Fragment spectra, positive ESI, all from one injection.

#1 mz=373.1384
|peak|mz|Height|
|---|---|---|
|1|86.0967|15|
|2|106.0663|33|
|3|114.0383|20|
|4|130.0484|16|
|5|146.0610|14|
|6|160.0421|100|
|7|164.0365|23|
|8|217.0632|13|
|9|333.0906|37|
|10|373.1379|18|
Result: Low-mass fragments fit 86.0967 C5H12N+. tR 4.3 min.

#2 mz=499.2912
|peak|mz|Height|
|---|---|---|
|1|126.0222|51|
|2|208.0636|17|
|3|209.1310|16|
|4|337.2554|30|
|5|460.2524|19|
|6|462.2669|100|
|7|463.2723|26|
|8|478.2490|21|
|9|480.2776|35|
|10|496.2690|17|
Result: Tentative composition C26H43O9+. Some main peaks are unassigned, so the spectrum may be mixed. tR 4.2 min.

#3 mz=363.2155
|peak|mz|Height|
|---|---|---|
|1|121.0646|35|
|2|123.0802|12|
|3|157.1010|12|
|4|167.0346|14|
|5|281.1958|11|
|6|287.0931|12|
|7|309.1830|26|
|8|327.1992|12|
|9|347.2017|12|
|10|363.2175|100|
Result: Neutral losses: 3 H2O to 309.1830. tR 4.2 min.

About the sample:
Organism: Mus musculus
Acquired on: maXis
Material: feces
Antibiotics: ampicillin, vancomycin, neomycin, metronidazole
Strain: C57Bl/6
Genotype: Cd8a knockout
Extract: ethanol-water (9:1)
Time: 11 months
Health: NASH, obesity, HCC,CD8KO, ABX
Method: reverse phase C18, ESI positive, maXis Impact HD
Treatment: high-fat diet
Dataset: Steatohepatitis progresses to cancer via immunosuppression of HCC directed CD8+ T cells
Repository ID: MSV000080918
